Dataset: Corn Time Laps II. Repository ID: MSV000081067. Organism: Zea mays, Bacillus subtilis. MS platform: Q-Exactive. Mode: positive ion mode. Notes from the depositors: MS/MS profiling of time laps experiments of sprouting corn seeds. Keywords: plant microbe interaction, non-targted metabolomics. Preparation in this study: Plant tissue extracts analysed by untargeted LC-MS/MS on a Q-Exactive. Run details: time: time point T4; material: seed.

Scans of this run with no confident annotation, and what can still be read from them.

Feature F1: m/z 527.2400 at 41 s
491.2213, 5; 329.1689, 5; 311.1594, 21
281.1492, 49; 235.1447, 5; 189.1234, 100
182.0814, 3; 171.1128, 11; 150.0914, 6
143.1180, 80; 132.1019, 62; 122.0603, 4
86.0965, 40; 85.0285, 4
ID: Formula candidates: C28H35N2O8+ (score 0.10, explains 92%). Fragments with one fitting formula: 143.1180 C7H15N2O+, 86.0965 C5H12N+. Commonly read as 86.0965 (leucine or isoleucine immonium), though other structures fit.

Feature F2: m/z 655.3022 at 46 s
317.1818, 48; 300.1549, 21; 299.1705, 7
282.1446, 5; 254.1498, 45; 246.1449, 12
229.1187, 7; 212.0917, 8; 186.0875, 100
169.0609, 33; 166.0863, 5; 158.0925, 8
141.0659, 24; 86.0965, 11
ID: Formula candidates: C26H47N4O15+ (score 0.11, explains 100%). Fragments with one fitting formula: 169.0609 C7H9N2O3+, 141.0659 C6H9N2O2+, 86.0965 C5H12N+.

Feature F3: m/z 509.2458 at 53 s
473.2238, 29 "C20H33N4O9+"; 455.2137, 48 "C20H31N4O8+"; 425.2036, 100
408.1772, 35 "C19H26N3O7+"; 340.1509, 36 "C17H24O7+•"; 309.1442, 37
297.1432, 32 "C14H21N2O5+"; 249.0873, 32 "C12H13N2O4+"; 229.1185, 96 "C10H17N2O4+"
192.0655, 40 "C10H10NO3+"; 166.0864, 68 "C9H12NO2+"; 132.1021, 78 "C6H14NO2+"
120.0809, 90 "C8H10N+"; 86.0966, 84 "C5H12N+"
ID: Ion formula probably C20H37N4O11+. This scan alone may not settle the call. Confidence 0.52.

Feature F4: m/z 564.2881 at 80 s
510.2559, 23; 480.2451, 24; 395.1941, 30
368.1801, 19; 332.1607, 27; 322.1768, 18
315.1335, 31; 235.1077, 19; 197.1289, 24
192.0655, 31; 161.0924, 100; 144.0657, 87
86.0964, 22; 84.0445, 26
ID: Losses from the precursor: 3 H2O to 510.2559. Fragments with one fitting formula: 161.0924 C6H13N2O3+, 144.0657 C6H10NO3+, 86.0964 C5H12N+, 84.0445 C4H6NO+. Commonly read as 86.0964 (leucine or isoleucine immonium), 84.0445 (glutamate or glutamine fragment), though other structures fit.

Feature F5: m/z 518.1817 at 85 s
308.0907, 75; 233.0593, 25; 211.0968, 100 "C11H15O4+"
181.0862, 66 "C10H13O3+"; 179.0487, 89; 167.0705, 77 "C9H11O3+"
162.0222, 51 "C5H8NO3S+"; 149.0600, 26 "C9H9O2+"; 144.0116, 10 "C5H6NO2S+"
130.0500, 8 "C5H8NO3+"; 121.0649, 6 "C8H9O+"; 116.0166, 7 "C4H6NOS+"
84.0446, 5 "C4H6NO+"; 76.0219, 34 "C2H6NS+"
ID: C21H32N3O10S+; most likely C21H31N3O10S as [M+H]+. No structure assigned. Confidence 0.88.
Ranked candidates for C21H31N3O10S [M+H]+: COc1cc(C(CCO)SCC(NC(=O)CCC(N)C(=O)O)C(=O)NCC(=O)O)cc(OC)c1O (in silico) 0.22 | other 0.78

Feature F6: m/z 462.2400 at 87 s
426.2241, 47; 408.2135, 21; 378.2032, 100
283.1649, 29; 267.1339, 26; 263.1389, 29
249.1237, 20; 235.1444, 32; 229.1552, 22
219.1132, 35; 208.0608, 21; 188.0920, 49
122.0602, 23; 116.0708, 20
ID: Fragments with one fitting formula: 122.0602 C7H8NO+, 116.0708 C5H10NO2+.

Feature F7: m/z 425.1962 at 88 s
407.1852, 13 "C17H31N2O7S+"; 389.1747, 48 "C17H29N2O6S+"; 371.1643, 48 "C17H27N2O5S+"
353.1539, 12 "C17H25N2O4S+"; 341.1537, 100 "C16H25N2O4S+"; 276.0898, 12 "C11H18NO5S+"
263.1425, 18 "C11H23N2O3S+"; 230.1390, 27 "C11H20NO4+"; 228.0693, 22 "C10H14NO3S+"
212.1284, 13 "C11H18NO3+"; 196.1335, 17 "C11H18NO2+"; 194.1179, 14 "C11H16NO2+"
164.1073, 32 "C10H14NO+"; 86.0966, 31 "C5H12N+"
ID: Ion formula probably C17H33N2O8S+. Confidence 0.57.

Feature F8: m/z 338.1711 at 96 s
320.1604, 9 "C16H22N3O4+"; 277.1182, 9 "C14H17N2O4+"; 267.1339, 18 "C13H19N2O4+"
231.1131, 5 "C13H15N2O2+"; 173.0923, 72 "C7H13N2O3+"; 166.0865, 63 "C9H12NO2+"
155.0817, 5 "C7H11N2O2+"; 145.0973, 100 "C6H13N2O2+"; 127.0867, 19 "C6H11N2O+"
120.0809, 60 "C8H10N+"; 110.0602, 16 "C6H8NO+"; 101.0711, 5 "C4H9N2O+"
100.0758, 60 "C5H10NO+"; 83.0606, 14 "C4H7N2+"
ID: Tentatively Thr-Ala-Phe, CC(NC(=O)C(N)C(C)O)C(=O)NC(Cc1ccccc1)C(=O)O or a related isomer (C16H23N3O5, [M+H]+). Confidence 0.51.
Ranked candidates for C16H23N3O5 [M+H]+: Thr-Ala-Phe, CC(NC(=O)C(N)C(C)O)C(=O)NC(Cc1ccccc1)C(=O)O 0.27 | Ala-Thr-Phe, CC(N)C(=O)NC(C(=O)NC(Cc1ccccc1)C(=O)O)C(C)O 0.05 | other 0.68
